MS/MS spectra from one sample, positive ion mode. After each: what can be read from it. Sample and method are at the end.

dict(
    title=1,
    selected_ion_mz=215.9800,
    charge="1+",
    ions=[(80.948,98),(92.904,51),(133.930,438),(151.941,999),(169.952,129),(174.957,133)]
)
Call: Likely inorganic or metal-containing ion. Confidence 0.80. Retention 6.5 min.

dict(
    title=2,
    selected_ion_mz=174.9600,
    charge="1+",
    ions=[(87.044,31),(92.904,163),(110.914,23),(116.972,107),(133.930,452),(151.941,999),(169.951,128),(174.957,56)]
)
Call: Likely inorganic or metal-containing ion. Confidence 0.80. Retention 6.6 min.

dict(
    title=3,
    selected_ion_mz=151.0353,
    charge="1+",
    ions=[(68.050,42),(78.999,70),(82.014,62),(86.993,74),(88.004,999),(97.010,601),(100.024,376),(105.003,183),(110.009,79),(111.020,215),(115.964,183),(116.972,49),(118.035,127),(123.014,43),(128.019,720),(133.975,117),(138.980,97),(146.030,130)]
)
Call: Likely magnesium adduct ion: MgC5H7N2O2+. This scan alone may not settle the call. Confidence 0.80. Retention 6.7 min.

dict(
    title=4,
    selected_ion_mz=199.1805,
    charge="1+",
    ions=[(74.097,999,"C4H12N+"),(80.948,45),(83.086,70,"C6H11+"),(100.076,318,"C5H10NO+ (C6H13N lost)"),(111.092,44,"C6H11N2+ (C5H12O lost)"),(115.964,63),(116.972,55),(117.959,48),(131.995,85),(132.990,63),(136.001,158),(139.086,50),(141.139,67,"C8H17N2+ (C3H6O lost)"),(154.012,234),(158.154,146,"C9H20NO+ (C2H3N lost)"),(170.178,38),(199.181,316,"precursor")]
)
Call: C11H23N2O+; most likely C11H22N2O as [M+H]+. No structure assigned. Confidence 0.81. Retention 6.4 min.
Ranked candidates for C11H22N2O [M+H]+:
  3-cyclohexyl-1,1-diethylurea, CCN(CC)C(=O)NC1CCCCC1 0.36
  other 0.64

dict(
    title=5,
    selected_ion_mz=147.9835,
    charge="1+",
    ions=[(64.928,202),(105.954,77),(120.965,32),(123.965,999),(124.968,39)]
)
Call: Likely inorganic or metal-containing ion. Confidence 0.80. Retention 6.5 min.

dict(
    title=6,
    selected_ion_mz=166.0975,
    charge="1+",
    ions=[(82.065,25),(83.060,24),(84.045,397,"C4H6NO+ (C4H6N2 lost)"),(84.960,252),(102.956,44),(102.970,25),(115.964,64),(116.972,65),(123.092,17),(124.087,683,"C6H10N3+ (C2H2O lost)"),(125.071,70,"C6H9N2O+ (C2H3N lost)"),(125.082,165),(125.972,76),(125.987,18),(126.066,65,"C5H8N3O+ (C3H4 lost)"),(148.087,128,"C8H10N3+ (H2O lost)"),(149.071,130,"C8H9N2O+ (NH3 lost)"),(166.098,999,"precursor")]
)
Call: Ion formula C8H12N3O+; adduct and structure open. This scan alone may not settle the call. Confidence 0.98. Retention 6.3 min.

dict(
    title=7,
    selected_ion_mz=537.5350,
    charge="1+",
    ions=[(241.273,20),(281.294,280,"C18H37N2+"),(282.279,999,"C18H36NO+"),(283.282,68),(299.305,192,"C18H39N2O+"),(453.520,21),(537.530,32,"precursor")]
)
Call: Tentatively N-[2-(hexadecanoylamino)ethyl]hexadecanamide, CCCCCCCCCCCCCCCC(=O)NCCNC(=O)CCCCCCCCCCCCCCC or a related isomer (C34H68N2O2, [M+H]+). Class: Fatty Acyls. Confidence 0.68. Retention 6.4 min.
Ranked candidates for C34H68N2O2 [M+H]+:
  N-[2-(hexadecanoylamino)ethyl]hexadecanamide, CCCCCCCCCCCCCCCC(=O)NCCNC(=O)CCCCCCCCCCCCCCC 0.68
  other 0.32

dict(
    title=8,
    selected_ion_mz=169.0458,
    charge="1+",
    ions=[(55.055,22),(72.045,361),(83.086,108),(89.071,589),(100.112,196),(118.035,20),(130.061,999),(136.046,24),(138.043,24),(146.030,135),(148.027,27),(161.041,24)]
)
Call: Not annotated. Retention 6.7 min.

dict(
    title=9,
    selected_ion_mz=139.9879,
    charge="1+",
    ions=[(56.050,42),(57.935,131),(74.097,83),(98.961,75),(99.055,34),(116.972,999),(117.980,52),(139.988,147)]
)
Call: Likely inorganic or metal-containing ion. This scan alone may not settle the call. Confidence 0.78. Retention 6.6 min.

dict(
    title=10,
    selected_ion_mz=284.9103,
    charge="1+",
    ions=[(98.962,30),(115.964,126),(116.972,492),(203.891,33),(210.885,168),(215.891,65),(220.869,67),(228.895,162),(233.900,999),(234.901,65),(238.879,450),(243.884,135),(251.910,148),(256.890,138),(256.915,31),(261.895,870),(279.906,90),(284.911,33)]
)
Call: Likely inorganic or metal-containing ion. Confidence 0.80. Retention 6.6 min.

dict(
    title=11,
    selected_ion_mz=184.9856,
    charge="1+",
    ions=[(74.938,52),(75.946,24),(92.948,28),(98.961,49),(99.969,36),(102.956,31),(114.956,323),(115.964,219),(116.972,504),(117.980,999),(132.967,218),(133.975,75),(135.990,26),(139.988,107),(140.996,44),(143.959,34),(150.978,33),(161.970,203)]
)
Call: Likely inorganic or metal-containing ion. Confidence 0.80. Retention 6.7 min.

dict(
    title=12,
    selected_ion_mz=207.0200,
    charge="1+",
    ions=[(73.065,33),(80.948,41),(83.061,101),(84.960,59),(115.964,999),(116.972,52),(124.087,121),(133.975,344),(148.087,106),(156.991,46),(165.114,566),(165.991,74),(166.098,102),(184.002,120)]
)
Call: Unassigned. Retention 6.4 min.

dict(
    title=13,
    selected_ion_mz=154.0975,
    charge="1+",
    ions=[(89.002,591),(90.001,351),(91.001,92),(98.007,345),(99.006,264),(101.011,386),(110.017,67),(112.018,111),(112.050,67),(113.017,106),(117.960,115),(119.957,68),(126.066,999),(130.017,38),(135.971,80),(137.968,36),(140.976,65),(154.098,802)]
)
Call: C7H12N3O+; most likely C7H11N3O as [M+H]+. No structure assigned. Much of the strong signal is not assigned to this ion. Retention 6.6 min.

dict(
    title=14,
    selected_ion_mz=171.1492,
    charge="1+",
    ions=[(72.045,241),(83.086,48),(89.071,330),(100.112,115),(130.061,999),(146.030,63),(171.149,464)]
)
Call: C9H19N2O+; most likely C9H18N2O as [M+H]+. No structure assigned. Retention 6.6 min.

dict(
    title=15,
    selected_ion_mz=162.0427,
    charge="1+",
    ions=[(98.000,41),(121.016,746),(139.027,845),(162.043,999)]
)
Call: Likely calcium adduct ion: CaC2H10N4O2+. Confidence 0.67. Retention 6.6 min.

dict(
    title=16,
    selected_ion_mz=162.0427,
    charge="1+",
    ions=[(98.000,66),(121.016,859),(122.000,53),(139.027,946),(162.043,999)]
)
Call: Ion formula C6H9KN3+; adduct and structure open. This ion alone may not settle the call. Retention 6.7 min.

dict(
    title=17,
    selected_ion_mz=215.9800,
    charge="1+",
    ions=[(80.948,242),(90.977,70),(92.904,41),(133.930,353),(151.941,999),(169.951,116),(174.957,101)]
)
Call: Likely inorganic or metal-containing ion. Confidence 0.80. Retention 6.7 min.

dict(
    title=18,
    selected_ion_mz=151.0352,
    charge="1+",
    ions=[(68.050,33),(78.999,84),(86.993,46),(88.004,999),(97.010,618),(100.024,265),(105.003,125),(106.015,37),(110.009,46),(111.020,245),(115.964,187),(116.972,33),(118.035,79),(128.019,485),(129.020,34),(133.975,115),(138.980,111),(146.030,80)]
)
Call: Likely magnesium adduct ion: MgC5H7N2O2+. This scan alone may not settle the call. Confidence 0.80. Retention 6.5 min.

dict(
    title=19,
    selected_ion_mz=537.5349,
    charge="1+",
    ions=[(63.026,20),(69.023,23),(225.989,25),(281.294,298,"C18H37N2+"),(282.279,999,"C18H36NO+"),(283.282,98),(299.305,222,"C18H39N2O+"),(537.539,30,"precursor")]
)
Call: Tentatively N-[2-(hexadecanoylamino)ethyl]hexadecanamide, CCCCCCCCCCCCCCCC(=O)NCCNC(=O)CCCCCCCCCCCCCCC or a related isomer (C34H68N2O2, [M+H]+). Confidence 0.68. Retention 6.8 min.
Ranked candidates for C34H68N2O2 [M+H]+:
  N-[2-(hexadecanoylamino)ethyl]hexadecanamide, CCCCCCCCCCCCCCCC(=O)NCCNC(=O)CCCCCCCCCCCCCCC 0.68
  other 0.32

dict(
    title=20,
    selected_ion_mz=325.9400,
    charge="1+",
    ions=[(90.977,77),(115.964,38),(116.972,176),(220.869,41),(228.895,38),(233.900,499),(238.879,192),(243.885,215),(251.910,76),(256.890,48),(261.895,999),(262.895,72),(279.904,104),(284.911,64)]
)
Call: Likely inorganic or metal-containing ion. Confidence 0.80. Retention 6.4 min.

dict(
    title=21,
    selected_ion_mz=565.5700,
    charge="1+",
    ions=[(80.032,44),(80.948,47),(86.963,50),(144.851,50),(281.296,283,"C18H37N2+"),(282.279,999,"C18H36NO+"),(283.283,96),(299.305,251,"C18H39N2O+"),(309.326,353,"C20H41N2+"),(310.309,941,"C20H40NO+"),(311.314,76),(327.335,226),(336.096,61),(394.465,50),(468.805,71),(565.570,77,"precursor")]
)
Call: Likely N-[2-(hexadecanoylamino)ethyl]octadecanamide, CCCCCCCCCCCCCCCCCC(=O)NCCNC(=O)CCCCCCCCCCCCCCC or a close isomer (C36H72N2O2, [M+H]+). Class: Fatty Acyls. Confidence 0.73. Retention 6.5 min.
Ranked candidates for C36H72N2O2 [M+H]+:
  N-[2-(hexadecanoylamino)ethyl]octadecanamide, CCCCCCCCCCCCCCCCCC(=O)NCCNC(=O)CCCCCCCCCCCCCCC 0.73
  other 0.27

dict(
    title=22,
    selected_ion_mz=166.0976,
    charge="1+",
    ions=[(83.061,39,"C4H7N2+ (C4H5NO lost)"),(84.045,428,"C4H6NO+ (C4H6N2 lost)"),(84.960,458),(102.956,54),(102.970,97),(115.964,90),(116.972,49),(120.981,45),(121.076,43,"C7H9N2+ (CH3NO lost)"),(124.087,632,"C6H10N3+ (C2H2O lost)"),(125.073,120),(125.082,128),(125.972,82),(126.066,91,"C5H8N3O+ (C3H4 lost)"),(133.975,21),(148.087,94,"C8H10N3+ (H2O lost)"),(149.071,247,"C8H9N2O+ (NH3 lost)"),(166.098,999,"precursor")]
)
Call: C8H12N3O+; most likely C8H11N3O as [M+H]+. No structure assigned. This scan alone may not settle the call. Confidence 0.78. Retention 6.7 min.

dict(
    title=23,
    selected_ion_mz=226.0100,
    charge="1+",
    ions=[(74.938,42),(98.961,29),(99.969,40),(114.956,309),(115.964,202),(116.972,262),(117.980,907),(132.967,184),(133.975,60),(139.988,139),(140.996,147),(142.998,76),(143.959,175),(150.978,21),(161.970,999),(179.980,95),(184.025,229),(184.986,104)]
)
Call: Likely inorganic or metal-containing ion. Confidence 0.80. Retention 6.5 min.

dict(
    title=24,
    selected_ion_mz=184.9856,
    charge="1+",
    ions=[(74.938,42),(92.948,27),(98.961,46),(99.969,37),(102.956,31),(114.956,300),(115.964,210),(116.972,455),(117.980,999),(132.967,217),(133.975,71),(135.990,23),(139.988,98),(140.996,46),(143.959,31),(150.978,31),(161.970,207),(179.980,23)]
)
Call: Likely inorganic or metal-containing ion. Confidence 0.80. Retention 6.6 min.

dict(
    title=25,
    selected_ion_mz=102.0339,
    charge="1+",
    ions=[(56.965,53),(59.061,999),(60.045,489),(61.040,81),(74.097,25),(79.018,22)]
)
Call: No confident match or formula. Retention 6.4 min.

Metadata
Source given for the study: environmental samples
MS platform: Q Exactive
Preparation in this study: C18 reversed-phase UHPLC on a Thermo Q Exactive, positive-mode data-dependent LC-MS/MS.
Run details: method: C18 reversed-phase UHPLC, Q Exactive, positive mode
Dataset: EMP 500 Metabolomics
